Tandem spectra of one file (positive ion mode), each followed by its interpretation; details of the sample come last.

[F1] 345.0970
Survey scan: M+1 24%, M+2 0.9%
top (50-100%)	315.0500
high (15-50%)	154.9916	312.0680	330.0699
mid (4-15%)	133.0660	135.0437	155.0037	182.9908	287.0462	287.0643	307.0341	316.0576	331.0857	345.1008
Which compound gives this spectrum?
Likely formula C18H16O7 ([M+H]+, ion C18H17O7+). A better scan would help confirm this. Estimated probability 0.80. It comes off at 29 s. Energy setting: 20.
Candidates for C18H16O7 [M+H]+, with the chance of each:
0.09 Cirsilineol, COc1cc(-c2cc(=O)c3c(O)c(OC)c(OC)cc3o2)ccc1O
0.08 Xanthomicrol, COc1c(OC)c(O)c2c(=O)cc(-c3ccc(O)cc3)oc2c1OC
0.05 Nevadensin, COc1ccc(-c2cc(=O)c3c(O)c(OC)c(O)c(OC)c3o2)cc1
0.78 not listed
Peaks:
133.0660 C9H9O+
135.0437 C8H7O2+
315.0500 C16H11O7+
345.1008 C18H17O7+ (precursor)

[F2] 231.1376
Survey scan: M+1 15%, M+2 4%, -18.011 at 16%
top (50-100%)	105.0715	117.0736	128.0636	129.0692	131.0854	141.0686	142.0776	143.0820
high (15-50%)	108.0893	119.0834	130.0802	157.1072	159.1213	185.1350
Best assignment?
Composition C15H19O2+; not identified further. It comes off at 29 s. Energy setting: 20.

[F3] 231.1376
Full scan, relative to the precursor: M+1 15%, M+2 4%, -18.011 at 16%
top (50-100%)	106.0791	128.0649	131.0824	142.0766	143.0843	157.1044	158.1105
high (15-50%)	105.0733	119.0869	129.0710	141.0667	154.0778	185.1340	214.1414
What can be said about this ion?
Composition C15H19O2+; not identified further. Much of the strong signal is not assigned to this ion. It comes off at 29 s. Energy setting: 20.

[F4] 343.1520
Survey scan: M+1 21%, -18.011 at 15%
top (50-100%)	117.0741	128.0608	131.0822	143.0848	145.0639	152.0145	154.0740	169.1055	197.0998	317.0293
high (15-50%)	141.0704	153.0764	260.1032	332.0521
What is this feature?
Tentative composition C20H23O5+. Much of the strong signal is not assigned to this ion. It comes off at 21 s. Energy setting: 20.

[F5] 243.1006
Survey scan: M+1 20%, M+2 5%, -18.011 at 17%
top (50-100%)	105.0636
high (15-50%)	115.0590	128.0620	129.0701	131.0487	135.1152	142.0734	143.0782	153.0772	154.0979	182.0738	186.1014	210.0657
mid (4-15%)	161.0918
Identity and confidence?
Tentative composition C15H15O3+. Much of the strong signal is not assigned to this ion. It comes off at 25 s. Energy setting: 20.

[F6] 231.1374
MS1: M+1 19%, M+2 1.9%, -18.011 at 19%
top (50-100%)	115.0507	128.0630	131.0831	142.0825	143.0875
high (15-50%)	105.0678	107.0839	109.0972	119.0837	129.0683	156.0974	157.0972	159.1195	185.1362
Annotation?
Composition C15H19O2+; not identified further. Much of the strong signal is not assigned to this ion. It comes off at 26 s. Energy setting: 20.

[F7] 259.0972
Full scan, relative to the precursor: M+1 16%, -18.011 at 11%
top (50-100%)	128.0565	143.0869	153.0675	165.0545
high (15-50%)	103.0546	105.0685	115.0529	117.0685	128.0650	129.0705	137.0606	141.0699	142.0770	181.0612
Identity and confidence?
Tentative composition C15H15O4+. Estimated probability 0.83. It comes off at 21 s. Energy setting: 20.
Peaks:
103.0546 C8H7+
105.0685 C8H9+
115.0529 C9H7+
117.0685 C9H9+
129.0705 C10H9+
137.0606 C8H9O2+
141.0699 C11H9+
143.0869 C11H11+
165.0545 C9H9O3+

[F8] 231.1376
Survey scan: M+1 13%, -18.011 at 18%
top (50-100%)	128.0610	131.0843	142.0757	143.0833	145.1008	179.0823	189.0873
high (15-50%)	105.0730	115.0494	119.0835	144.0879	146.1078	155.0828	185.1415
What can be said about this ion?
Composition C15H19O2+; not identified further. Much of the strong signal is not assigned to this ion. It comes off at 29 s. Energy setting: 20.

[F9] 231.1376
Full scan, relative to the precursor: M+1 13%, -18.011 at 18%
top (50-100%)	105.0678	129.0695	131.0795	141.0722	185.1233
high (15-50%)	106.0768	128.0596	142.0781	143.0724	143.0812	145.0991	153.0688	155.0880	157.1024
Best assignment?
Composition C15H19O2+; not identified further. Much of the strong signal is not assigned to this ion. It comes off at 30 s. Energy setting: 20.

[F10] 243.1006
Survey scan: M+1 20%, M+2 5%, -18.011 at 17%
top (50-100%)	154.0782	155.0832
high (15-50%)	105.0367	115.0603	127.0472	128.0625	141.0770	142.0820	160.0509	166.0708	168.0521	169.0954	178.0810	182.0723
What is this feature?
Tentative composition C15H15O3+. Much of the strong signal is not assigned to this ion. It comes off at 24 s. Energy setting: 20.

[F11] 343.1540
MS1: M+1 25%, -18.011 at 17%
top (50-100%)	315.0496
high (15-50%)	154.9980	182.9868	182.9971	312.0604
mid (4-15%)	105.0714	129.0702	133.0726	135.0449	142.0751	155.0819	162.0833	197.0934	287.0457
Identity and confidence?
Composition C20H23O5+; not identified further. This ion alone may not settle the call. Much of the strong signal is not assigned to this ion. It comes off at 22 s. Energy setting: 20.

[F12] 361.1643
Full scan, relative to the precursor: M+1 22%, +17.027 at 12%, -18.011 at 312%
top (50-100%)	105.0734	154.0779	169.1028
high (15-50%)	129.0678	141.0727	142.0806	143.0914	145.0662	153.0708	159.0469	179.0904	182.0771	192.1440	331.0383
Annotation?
Composition C20H25O6+; not identified further. Much of the strong signal is not assigned to this ion. It comes off at 23 s. Energy setting: 20.

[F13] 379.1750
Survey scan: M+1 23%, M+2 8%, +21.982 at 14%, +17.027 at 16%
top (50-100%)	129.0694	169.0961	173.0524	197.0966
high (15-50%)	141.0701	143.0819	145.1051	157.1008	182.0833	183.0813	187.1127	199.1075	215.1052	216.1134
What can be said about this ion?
Likely formula C20H26O7 ([M+H]+, ion C20H27O7+). Much of the strong signal is not assigned to this ion. It comes off at 24 s. Energy setting: 20.

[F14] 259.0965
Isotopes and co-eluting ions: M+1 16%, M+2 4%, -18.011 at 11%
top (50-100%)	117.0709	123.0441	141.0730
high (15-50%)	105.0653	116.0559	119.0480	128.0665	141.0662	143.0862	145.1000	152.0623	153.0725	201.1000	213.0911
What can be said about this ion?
Tentative composition C15H15O4+. Much of the strong signal is not assigned to this ion. It comes off at 23 s. Energy setting: 20.

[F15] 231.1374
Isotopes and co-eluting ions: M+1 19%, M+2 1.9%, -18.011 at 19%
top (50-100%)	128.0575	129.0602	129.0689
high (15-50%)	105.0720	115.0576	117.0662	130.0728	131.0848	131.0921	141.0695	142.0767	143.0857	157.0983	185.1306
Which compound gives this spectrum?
Composition C15H19O2+; not identified further. Much of the strong signal is not assigned to this ion. It comes off at 26 s. Energy setting: 20.

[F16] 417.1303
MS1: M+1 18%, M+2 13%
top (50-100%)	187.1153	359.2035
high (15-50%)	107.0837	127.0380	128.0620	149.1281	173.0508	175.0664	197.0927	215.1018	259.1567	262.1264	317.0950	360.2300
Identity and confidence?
Composition C20H26KO7+; not identified further. This ion alone may not settle the call. Much of the strong signal is not assigned to this ion. It comes off at 21 s. Energy setting: 20.

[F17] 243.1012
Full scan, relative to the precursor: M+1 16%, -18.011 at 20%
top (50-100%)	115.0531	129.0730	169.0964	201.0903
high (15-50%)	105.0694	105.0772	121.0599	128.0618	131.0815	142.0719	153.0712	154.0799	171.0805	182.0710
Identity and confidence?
Composition C15H15O3+; not identified further. Much of the strong signal is not assigned to this ion. It comes off at 23 s. Energy setting: 20.

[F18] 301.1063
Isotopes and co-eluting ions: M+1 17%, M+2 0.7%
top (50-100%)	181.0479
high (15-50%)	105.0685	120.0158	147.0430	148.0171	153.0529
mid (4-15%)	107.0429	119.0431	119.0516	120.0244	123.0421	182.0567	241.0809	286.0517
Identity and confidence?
Tentative composition C17H17O5+. Likely class: Flavonoids. Estimated probability 0.84. It comes off at 26 s. Energy setting: 20.
Candidates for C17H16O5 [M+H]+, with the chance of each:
0.26 Farrerol, Cc1c(O)c(C)c2c(c1O)C(=O)CC(c1ccc(O)cc1)O2
0.04 2-(3-hydroxyphenyl)-5,7-dimethoxy-2,3-dihydrochromen-4-one, COc1cc(OC)c2c(c1)OC(c1cccc(O)c1)CC2=O
0.70 not listed
Peaks:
105.0685 C8H9+
147.0430 C9H7O2+
153.0529 C8H9O3+
181.0479 C9H9O4+

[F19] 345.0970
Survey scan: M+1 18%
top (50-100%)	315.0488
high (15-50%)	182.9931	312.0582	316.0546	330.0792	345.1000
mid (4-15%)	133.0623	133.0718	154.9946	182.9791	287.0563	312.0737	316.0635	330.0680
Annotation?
Likely formula C18H16O7 ([M+H]+, ion C18H17O7+). A better scan would help confirm this. Estimated probability 0.80. It comes off at 29 s. Energy setting: 20.
Candidates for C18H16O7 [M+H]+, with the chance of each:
0.09 Cirsilineol, COc1cc(-c2cc(=O)c3c(O)c(OC)c(OC)cc3o2)ccc1O
0.08 Xanthomicrol, COc1c(OC)c(O)c2c(=O)cc(-c3ccc(O)cc3)oc2c1OC
0.05 Nevadensin, COc1ccc(-c2cc(=O)c3c(O)c(OC)c(O)c(OC)c3o2)cc1
0.78 not listed
Peaks:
287.0563 C15H11O6+
315.0488 C16H11O7+
345.1000 C18H17O7+ (precursor)

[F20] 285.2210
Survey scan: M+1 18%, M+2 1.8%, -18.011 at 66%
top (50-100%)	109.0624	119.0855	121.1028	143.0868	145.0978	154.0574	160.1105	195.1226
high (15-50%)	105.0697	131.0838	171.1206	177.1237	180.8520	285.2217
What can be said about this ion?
Tentative composition C20H29O+. A better scan would help confirm this. Much of the strong signal is not assigned to this ion. It comes off at 30 s. Energy setting: 20.

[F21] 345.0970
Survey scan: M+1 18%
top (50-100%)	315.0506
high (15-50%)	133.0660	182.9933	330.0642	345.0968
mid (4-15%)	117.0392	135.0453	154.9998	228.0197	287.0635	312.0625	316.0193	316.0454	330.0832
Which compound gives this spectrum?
Likely Nevadensin, COc1ccc(-c2cc(=O)c3c(O)c(OC)c(O)c(OC)c3o2)cc1 or a close isomer (C18H16O7, [M+H]+). Likely class: Flavonoids. Estimated probability 0.71. It comes off at 28 s. Energy setting: 20.
Candidates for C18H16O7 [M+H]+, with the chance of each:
0.19 Nevadensin, COc1ccc(-c2cc(=O)c3c(O)c(OC)c(O)c(OC)c3o2)cc1
0.08 Xanthomicrol, COc1c(OC)c(O)c2c(=O)cc(-c3ccc(O)cc3)oc2c1OC
0.73 not listed
Peaks:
133.0660 C9H9O+
135.0453 C8H7O2+
315.0506 C16H11O7+
345.0968 C18H17O7+ (precursor)

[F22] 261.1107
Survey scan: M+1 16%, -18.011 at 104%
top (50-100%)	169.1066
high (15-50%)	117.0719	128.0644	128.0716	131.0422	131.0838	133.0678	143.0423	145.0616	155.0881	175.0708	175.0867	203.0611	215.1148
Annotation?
Tentative composition C15H17O4+. Much of the strong signal is not assigned to this ion. It comes off at 25 s. Energy setting: 20.

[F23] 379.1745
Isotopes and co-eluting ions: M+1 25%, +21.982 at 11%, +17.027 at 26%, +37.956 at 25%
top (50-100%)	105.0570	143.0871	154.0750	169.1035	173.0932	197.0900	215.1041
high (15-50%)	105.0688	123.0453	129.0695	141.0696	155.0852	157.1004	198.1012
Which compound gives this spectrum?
Likely formula C20H26O7 ([M+H]+, ion C20H27O7+). Much of the strong signal is not assigned to this ion. It comes off at 22 s. Energy setting: 20.

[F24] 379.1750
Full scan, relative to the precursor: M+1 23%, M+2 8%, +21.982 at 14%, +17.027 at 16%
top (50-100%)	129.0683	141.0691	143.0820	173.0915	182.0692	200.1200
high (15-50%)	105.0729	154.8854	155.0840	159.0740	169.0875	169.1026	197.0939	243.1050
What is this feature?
Tentative composition C20H27O7+. This ion alone may not settle the call. Much of the strong signal is not assigned to this ion. It comes off at 25 s. Energy setting: 20.

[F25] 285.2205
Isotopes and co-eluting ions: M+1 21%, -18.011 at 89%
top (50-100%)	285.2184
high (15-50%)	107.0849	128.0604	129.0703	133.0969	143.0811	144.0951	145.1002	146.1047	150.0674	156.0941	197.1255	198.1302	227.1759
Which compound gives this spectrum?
Tentative composition C20H29O+. A better scan would help confirm this. Much of the strong signal is not assigned to this ion. It comes off at 25 s. Energy setting: 20.

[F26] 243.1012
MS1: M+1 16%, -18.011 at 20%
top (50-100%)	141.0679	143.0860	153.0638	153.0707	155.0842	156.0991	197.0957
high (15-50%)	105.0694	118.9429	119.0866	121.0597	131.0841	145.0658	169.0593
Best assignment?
Composition C15H15O3+; not identified further. Much of the strong signal is not assigned to this ion. It comes off at 22 s. Energy setting: 20.

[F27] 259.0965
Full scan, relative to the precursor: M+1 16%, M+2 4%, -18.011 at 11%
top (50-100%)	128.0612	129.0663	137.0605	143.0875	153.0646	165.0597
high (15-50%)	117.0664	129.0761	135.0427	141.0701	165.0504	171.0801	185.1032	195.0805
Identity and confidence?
Tentative composition C15H15O4+. Much of the strong signal is not assigned to this ion. It comes off at 22 s. Energy setting: 20.

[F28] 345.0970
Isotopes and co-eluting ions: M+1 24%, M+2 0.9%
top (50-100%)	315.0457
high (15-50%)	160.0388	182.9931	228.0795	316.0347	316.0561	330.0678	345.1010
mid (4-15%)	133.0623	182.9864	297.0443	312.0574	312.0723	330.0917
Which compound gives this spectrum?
Likely formula C18H16O7 ([M+H]+, ion C18H17O7+). Much of the strong signal is not assigned to this ion. It comes off at 30 s. Energy setting: 20.

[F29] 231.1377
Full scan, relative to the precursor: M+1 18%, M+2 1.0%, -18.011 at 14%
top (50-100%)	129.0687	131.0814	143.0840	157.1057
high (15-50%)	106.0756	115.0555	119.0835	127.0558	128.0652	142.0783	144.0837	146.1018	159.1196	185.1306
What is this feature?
Composition C15H19O2+; not identified further. Much of the strong signal is not assigned to this ion. It comes off at 27 s. Energy setting: 20.

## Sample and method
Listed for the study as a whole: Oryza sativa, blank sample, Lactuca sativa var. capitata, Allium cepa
Mass spectrometer: Waters Xevo G2 Q-Tof
Run details: organism: Helianthus annuus; growth med: soil (promix and vermiculite); cultivar: Coconut ice; tissue: leaf, stem
Project: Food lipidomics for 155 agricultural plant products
